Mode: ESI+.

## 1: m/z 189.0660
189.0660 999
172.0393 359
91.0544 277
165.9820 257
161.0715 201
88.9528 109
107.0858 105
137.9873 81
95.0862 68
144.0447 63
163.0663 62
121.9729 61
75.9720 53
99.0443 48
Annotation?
C10H9N2O2+; most likely C10H8N2O2 as [M+H]+. No structure assigned. Confidence 0.80. RT 2.0 min.
Peak assignments: 91.0544: C7H7+ (loss of C3H2N2O2); 144.0447: C9H6NO+ (loss of CH3NO); 161.0715: C9H9N2O+ (loss of CO); 172.0393: C10H6NO2+ (loss of NH3); 189.0660: C10H9N2O2+ precursor

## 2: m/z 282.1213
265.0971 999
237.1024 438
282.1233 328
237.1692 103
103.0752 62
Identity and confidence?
C16H16N3O2+; most likely C16H15N3O2 as [M+H]+. No structure assigned. Confidence 0.78. RT 2.1 min.
Peak assignments: 237.1024: C15H13N2O+ (loss of CH3NO); 265.0971: C16H13N2O2+ (loss of NH3); 282.1233: C16H16N3O2+ precursor
Possible structures for C16H15N3O2 [M+H]+ (probability): O=C1NC(=Cc2c[nH]c3ccccc23)C(=O)N2CCCC12: 0.27; none of these: 0.73

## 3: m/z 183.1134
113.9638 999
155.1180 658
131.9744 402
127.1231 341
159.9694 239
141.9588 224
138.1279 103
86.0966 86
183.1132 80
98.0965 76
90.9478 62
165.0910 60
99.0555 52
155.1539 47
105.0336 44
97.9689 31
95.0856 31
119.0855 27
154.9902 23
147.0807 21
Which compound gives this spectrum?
Ion formula probably C9H15N2O2+. The call may need more than this one scan. Some main peaks are unassigned, so the spectrum may be mixed. RT 2.0 min.

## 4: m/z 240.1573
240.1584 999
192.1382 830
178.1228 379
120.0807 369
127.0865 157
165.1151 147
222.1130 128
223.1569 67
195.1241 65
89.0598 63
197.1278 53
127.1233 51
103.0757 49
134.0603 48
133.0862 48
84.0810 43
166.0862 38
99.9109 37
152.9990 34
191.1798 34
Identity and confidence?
Fragments with one fitting formula: 133.0862 C6H13O3+, 103.0757 C5H11O2+, 89.0598 C4H9O2+, 84.0810 C5H10N+. Formula: undetermined. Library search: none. RT 2.0 min.

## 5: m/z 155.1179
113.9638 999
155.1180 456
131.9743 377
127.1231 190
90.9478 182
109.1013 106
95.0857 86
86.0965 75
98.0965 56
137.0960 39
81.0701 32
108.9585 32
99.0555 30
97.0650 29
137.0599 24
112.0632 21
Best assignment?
Ion formula probably C8H15N2O+. The call may need more than this one scan. Some main peaks are unassigned, so the spectrum may be mixed. RT 2.0 min.

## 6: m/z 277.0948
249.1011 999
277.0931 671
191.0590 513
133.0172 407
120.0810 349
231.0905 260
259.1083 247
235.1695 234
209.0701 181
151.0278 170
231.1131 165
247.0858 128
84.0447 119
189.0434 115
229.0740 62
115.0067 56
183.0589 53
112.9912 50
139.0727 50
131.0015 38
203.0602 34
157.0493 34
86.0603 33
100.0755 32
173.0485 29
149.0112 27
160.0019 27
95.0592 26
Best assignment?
Probably not a sample metabolite as such: calcium adduct ion, CaC10H21O6+. Confidence 0.94. RT 1.8 min.

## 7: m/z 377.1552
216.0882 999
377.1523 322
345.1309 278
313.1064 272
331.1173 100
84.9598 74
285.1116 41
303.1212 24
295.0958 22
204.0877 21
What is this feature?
Ion formula probably C16H21N6O5+. Confidence 0.61. RT 2.2 min.
Peak assignments: 216.0882: C10H10N5O+ (loss of C6H11NO4); 345.1309: C15H17N6O4+ (loss of CH4O)
Possible structures for C16H20N6O5 [M+H]+ (probability): COC(=O)NC(CCc1c(C)nc2n(C)c3nc[nH]c3c(=O)n12)C(=O)OC: 0.49; none of these: 0.51

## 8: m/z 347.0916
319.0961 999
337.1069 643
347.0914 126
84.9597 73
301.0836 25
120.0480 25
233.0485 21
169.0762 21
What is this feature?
Ion formula probably C21H15O5+. Confidence 0.73. RT 2.0 min.
Peak assignments: 319.0961: C20H15O4+ (loss of CO); 347.0914: C21H15O5+ precursor

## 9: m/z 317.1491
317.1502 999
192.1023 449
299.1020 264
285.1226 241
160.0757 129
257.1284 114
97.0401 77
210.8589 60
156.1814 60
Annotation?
Precursor loses CH4O to 285.1226, C2H4O2 to 257.1284. Fragments with one fitting formula: 97.0401 C4H5N2O+. Formula: undetermined. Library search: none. RT 1.9 min.

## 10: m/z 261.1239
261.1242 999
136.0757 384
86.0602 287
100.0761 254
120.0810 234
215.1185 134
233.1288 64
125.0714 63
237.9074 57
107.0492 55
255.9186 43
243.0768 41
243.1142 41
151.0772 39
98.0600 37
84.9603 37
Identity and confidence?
[M+H]+ of C14H16N2O3; a weak lead is cyclo(tyrosyl-prolyl), O=C1NC(Cc2ccc(O)cc2)C(=O)N2CCCC12 or something close to it. Confidence 0.65. RT 1.9 min.
Peak assignments: 86.0602: C4H8NO+ (loss of C10H9NO2); 98.0600: C5H8NO+ (loss of C9H9NO2); 100.0761: C5H10NO+ (loss of C9H7NO2); 107.0492: C7H7O+ (loss of C7H10N2O2); 120.0810: C8H10N+ (loss of C6H7NO3); 125.0714: C6H9N2O+ (loss of C8H8O2); 136.0757: C8H10NO+ (loss of C6H7NO2); 215.1185: C13H15N2O+ (loss of CH2O2); 233.1288: C13H17N2O2+ (loss of CO); 243.1142: C14H15N2O2+ (loss of H2O); 261.1242: C14H17N2O3+ precursor
Possible structures for C14H16N2O3 [M+H]+ (probability): cyclo(Phe-4-Hyp), O=C1C(Cc2ccccc2)N=C(O)C2CC(O)CN12: 0.30; cyclo(tyrosyl-prolyl), O=C1NC(Cc2ccc(O)cc2)C(=O)N2CCCC12: 0.30; cyclo(-L-Phe-D-6-Hyp), O=C1C(Cc2ccccc2)N=C(O)C2(O)CCCN12: 0.29; none of these: 0.11

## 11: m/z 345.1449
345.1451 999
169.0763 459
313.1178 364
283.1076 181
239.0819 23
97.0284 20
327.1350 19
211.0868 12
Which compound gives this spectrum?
C18H21N2O5+; most likely C18H20N2O5 as [M+H]+. No structure assigned. Confidence 0.86. RT 2.0 min.
Peak assignments: 97.0284: C5H5O2+; 169.0763: C11H9N2+ (loss of C7H12O5); 239.0819: C14H11N2O2+ (loss of C4H10O3); 283.1076: C16H15N2O3+ (loss of C2H6O2); 313.1178: C17H17N2O4+ (loss of CH4O); 327.1350: C18H19N2O4+ (loss of H2O); 345.1451: C18H21N2O5+ precursor

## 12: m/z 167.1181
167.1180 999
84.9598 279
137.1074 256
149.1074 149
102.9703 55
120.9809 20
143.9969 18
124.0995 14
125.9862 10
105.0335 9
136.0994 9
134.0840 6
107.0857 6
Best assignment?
Ion formula C9H15N2O+; adduct and structure open. Confidence 0.99. RT 1.9 min.
Peak assignments: 137.1074: C8H13N2+ (loss of CH2O); 149.1074: C9H13N2+ (loss of H2O); 167.1180: C9H15N2O+ precursor

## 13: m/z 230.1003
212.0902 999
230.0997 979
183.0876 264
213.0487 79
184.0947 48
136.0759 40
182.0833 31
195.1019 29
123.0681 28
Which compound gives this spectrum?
Ion formula C13H13N2O2+; adduct and structure open. The selected precursor is its M+1 isotope peak. RT 1.9 min.

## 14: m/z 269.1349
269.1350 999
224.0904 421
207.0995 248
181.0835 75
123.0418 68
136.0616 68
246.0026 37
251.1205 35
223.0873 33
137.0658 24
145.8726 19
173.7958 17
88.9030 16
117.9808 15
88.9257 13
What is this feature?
Formula: undetermined. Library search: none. RT 1.9 min.

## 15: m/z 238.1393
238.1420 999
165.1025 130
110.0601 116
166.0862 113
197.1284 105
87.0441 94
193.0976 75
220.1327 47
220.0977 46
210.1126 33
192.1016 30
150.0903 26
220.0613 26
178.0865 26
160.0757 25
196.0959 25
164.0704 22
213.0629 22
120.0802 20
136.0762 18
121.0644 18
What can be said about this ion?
Fragments with one fitting formula: 87.0441 C4H7O2+. Formula: undetermined. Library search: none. RT 2.0 min.

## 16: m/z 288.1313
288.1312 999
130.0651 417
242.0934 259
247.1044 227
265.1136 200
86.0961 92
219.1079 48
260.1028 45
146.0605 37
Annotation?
C13H19N3NaO3+; most likely C13H19N3O3 as [M+Na]+. No structure assigned. Another ion of the same compound would help confirm this. Confidence 0.73. RT 1.8 min.
Peak assignments: 86.0961: C5H12N+; 130.0651: C9H8N+ (loss of C4H11N2NaO3); 146.0605: C9H8NO+ (loss of C4H11N2NaO2); 247.1044: C11H16N2NaO3+ (loss of C2H3N); 288.1312: C13H19N3NaO3+ precursor

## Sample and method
Organism: Amycolatopsis
Instrument: Q-Exactive
Preparation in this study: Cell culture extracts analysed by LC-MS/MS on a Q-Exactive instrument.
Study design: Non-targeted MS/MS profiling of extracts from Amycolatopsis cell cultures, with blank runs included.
Method: Q-Exactive LC-MS/MS
Material: cell culture extract
Dataset: Amycolatopsis Extracts
